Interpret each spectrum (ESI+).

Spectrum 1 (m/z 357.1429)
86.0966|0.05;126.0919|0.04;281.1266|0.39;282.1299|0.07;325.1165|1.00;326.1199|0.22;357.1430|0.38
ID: Ion C17H22N2NaO5+, likely [M+Na]+ of C17H22N2O5; structure open. Confidence 0.79. tR 3.3 min.
Peaks: 86.0966 = C5H12N+; 281.1266 = C15H18N2NaO2+ (loss of C2H4O3); 325.1165 = C16H18N2NaO4+ (loss of CH4O); 357.1430 = C17H22N2NaO5+ precursor

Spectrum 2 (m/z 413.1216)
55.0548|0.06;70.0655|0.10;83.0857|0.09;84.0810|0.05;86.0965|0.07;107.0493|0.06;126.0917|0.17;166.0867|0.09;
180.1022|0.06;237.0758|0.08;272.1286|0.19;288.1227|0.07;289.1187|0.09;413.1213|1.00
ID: Small ions: 126.0917 C7H12NO+, 107.0493 C7H7O+, 86.0965 C5H12N+, 84.0810 C5H10N+, 83.0857 C6H11+, 70.0655 C4H8N+, 55.0548 C4H7+. Candidate ion formulas, none certain: C18H25N2O5S2+ 0.17. tR 3.3 min.

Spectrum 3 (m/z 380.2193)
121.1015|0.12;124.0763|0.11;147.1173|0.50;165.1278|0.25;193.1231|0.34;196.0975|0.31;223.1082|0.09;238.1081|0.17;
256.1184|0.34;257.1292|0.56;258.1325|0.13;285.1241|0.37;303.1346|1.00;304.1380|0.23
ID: Tentative composition C19H30N3O5+. A better scan would help confirm this. Confidence 0.76. tR 3.3 min.
Peaks: 121.1015 = C9H13+; 124.0763 = C7H10NO+; 147.1173 = C11H15+; 165.1278 = C11H17O+; 193.1231 = C12H17O2+ (loss of C7H13N3O3); 196.0975 = C10H14NO3+ (loss of C9H16N2O2); 223.1082 = C11H15N2O3+ (loss of C8H15NO2); 238.1081 = C12H16NO4+ (loss of C7H14N2O); 256.1184 = C12H18NO5+ (loss of C7H12N2); 285.1241 = C16H17N2O3+ (loss of C3H13NO2); 303.1346 = C16H19N2O4+ (loss of C3H11NO)

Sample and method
Species: Homo sapiens
Instrument: Q Exactive
Preparation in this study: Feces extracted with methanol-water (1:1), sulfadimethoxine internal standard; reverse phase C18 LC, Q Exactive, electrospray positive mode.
Extract: methanol-water (1:1)
Material: feces
Treatment: omnivore diet
Method: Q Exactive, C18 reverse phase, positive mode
Material form: aqueous
Data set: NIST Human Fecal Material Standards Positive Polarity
